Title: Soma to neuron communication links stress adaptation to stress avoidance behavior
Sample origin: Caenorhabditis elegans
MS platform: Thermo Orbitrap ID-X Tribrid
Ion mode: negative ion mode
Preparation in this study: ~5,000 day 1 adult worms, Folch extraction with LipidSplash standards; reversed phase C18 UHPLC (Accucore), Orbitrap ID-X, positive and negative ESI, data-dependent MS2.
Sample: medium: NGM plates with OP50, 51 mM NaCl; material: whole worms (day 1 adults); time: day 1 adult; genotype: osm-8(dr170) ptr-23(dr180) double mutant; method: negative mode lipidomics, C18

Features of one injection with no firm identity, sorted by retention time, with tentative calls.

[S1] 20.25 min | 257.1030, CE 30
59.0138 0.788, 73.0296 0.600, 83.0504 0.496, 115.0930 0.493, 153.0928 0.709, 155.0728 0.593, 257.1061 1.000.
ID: Tentative composition C12H17O6-. The spectrum may be mixed.
Possible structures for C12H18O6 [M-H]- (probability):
Penicyclone B, CC1=CC(=O)C(O)(CCC(C)C(=O)O)C(O)C1O, p=0.15
other, p=0.85
Peak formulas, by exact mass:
59.0138: C2H3O2-
73.0296: C3H5O2-
83.0504: C5H7O-
153.0928: C9H13O2-
257.1061: precursor

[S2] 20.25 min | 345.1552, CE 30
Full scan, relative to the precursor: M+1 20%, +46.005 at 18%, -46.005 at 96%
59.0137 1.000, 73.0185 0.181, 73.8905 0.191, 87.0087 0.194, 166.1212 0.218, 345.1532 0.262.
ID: Tentative composition C16H25O8-.
Peak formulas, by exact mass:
59.0137: C2H3O2-
87.0087: C3H3O3-
345.1532: precursor

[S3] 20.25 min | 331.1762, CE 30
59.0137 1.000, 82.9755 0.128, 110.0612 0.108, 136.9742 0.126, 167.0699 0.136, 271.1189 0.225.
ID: The ion is C16H27O7-. This scan alone may not settle the call. The spectrum may be mixed.
Peak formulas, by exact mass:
59.0137: C2H3O2-
271.1189: C13H19O6- (C3H8O lost)

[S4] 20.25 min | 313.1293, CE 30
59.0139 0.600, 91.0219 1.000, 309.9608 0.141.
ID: Tentative composition C15H21O7-. This ion alone may not settle the call. Some main peaks are unassigned, so the spectrum may be mixed. The spectrum may be mixed.

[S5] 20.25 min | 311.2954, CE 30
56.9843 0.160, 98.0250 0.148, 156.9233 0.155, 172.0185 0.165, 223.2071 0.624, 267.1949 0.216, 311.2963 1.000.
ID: Tentative composition C20H39O2-. The spectrum may be mixed.

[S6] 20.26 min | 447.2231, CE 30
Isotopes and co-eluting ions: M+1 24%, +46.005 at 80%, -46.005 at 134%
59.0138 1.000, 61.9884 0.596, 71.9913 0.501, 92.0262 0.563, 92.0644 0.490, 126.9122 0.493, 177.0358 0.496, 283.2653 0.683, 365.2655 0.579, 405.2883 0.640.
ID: Tentative composition C21H35O10-.

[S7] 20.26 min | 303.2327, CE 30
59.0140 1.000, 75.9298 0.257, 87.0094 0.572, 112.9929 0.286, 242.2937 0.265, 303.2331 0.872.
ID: Tentative composition C20H31O2-. Possibly formed in the source. The spectrum may be mixed.

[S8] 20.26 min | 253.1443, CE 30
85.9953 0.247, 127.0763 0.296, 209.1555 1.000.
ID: Tentative composition C14H21O4-. The spectrum may be mixed.
Peak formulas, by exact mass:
127.0763: C7H11O2-
209.1555: C13H21O2- (CO2 lost)

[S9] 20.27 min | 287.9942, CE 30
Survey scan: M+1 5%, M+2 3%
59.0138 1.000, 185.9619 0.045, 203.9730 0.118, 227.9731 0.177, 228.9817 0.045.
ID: Precursor loses C2H4O2 to 227.9731. Tentative formulas, best first: C8H8N3O5P2- (87% of fragment height). Top candidate: [M-H]- of C8H9N3O5P2. If C8H8N3O5P2-: assigned ions: 227.9731 C6H4N3O3P2-, 203.9730 C4H4N3O3P2-, 59.0138 C2H3O2-. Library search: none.

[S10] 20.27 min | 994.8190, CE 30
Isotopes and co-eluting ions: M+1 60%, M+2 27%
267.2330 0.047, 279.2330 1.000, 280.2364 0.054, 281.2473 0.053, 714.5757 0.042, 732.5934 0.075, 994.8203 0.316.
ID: Tentatively CCCCCC=CCC=CCCCCCCCC(=O)OC(COCCCCCCCCCCCCCCCCCCCC)COP(=O)(O)OCCNC(=O)CCCCCCCCCCCCCCC or a related isomer (C59H114NO8P, [M-H]-). Class: Glycerophospholipids.
Possible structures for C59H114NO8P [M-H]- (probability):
CCCCCC=CCC=CCCCCCCCC(=O)OC(COCCCCCCCCCCCCCCCCCC)COP(=O)(O)OCCNC(=O)CCCCCCCCCCCCCCCCC, p=0.25
CCCCCC=CCC=CCCCCCCCC(=O)OC(COCCCCCCCCCCCCCCCCCCCC)COP(=O)(O)OCCNC(=O)CCCCCCCCCCCCCCC, p=0.20
other, p=0.55
Peak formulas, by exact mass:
267.2330: C17H31O2-
279.2330: C18H31O2-
732.5934: C41H83NO7P-
994.8203: precursor

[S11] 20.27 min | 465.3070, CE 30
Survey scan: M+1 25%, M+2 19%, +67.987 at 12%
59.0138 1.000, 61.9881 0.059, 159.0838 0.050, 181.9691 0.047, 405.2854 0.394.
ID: Precursor loses C2H4O2 to 405.2854. Tentative formulas, best first: C23H45O9- (70% of fragment height). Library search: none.

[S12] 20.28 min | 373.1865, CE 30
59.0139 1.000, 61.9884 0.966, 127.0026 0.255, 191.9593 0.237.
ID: Tentative composition C18H29O8-. This scan alone may not settle the call. The spectrum may be mixed.

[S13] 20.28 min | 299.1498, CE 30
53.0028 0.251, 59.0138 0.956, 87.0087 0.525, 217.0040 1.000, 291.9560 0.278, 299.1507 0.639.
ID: Tentative composition C15H23O6-. This scan alone may not settle the call. The spectrum may be mixed.
Peak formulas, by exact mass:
53.0028: C3HO-
59.0138: C2H3O2-
87.0087: C3H3O3-
299.1507: precursor

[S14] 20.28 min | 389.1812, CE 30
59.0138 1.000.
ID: Tentative composition C18H29O9-. The spectrum may be mixed.
Peak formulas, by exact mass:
59.0138: C2H3O2-

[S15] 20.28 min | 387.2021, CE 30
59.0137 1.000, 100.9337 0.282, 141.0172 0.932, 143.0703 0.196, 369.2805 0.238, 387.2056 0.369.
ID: Tentative composition C19H31O8-. This scan alone may not settle the call. The spectrum may be mixed.

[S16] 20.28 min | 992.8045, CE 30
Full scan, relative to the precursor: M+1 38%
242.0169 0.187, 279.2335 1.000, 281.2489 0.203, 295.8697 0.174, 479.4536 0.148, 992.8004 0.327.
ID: Ion C59H111NO8P-, likely [M-H]- of C59H112NO8P; structure open.
Peak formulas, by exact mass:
279.2335: C18H31O2-
281.2489: C18H33O2-
992.8004: precursor

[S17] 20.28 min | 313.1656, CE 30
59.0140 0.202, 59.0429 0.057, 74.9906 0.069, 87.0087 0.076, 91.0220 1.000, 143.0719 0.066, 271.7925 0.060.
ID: Tentative composition C16H25O6-. This ion alone may not settle the call. Some main peaks are unassigned, so the spectrum may be mixed. The spectrum may be mixed.

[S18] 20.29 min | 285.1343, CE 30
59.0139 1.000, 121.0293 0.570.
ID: The ion is C14H21O6-. This scan alone may not settle the call. The spectrum may be mixed.
Peak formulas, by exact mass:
59.0139: C2H3O2-
121.0293: C7H5O2-

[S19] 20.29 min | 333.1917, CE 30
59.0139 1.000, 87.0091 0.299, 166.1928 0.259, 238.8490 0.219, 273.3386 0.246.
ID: Tentative composition C16H29O7-. The spectrum may be mixed.
Peak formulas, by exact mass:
59.0139: C2H3O2-
87.0091: C3H3O3-

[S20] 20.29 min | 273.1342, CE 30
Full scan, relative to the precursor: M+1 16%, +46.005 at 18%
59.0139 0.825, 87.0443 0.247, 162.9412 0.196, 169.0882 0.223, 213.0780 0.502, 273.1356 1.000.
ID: The ion is C13H21O6-. This scan alone may not settle the call.
Peak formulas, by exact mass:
59.0139: C2H3O2-
87.0443: C4H7O2-
273.1356: precursor

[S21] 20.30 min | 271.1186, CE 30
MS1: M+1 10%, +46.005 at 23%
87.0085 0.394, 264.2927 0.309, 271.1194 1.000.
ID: The ion is C13H19O6-. This scan alone may not settle the call.
Peak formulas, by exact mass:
87.0085: C3H3O3-
271.1194: precursor

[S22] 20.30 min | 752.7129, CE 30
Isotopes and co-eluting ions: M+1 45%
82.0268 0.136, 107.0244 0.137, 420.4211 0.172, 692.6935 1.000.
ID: Probably Cer 45:0;O2, C45H91NO3, as [M+CH3COO]-.
Peak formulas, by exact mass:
420.4211: C28H54NO-
692.6935: C45H90NO3- (C2H4O2 lost)
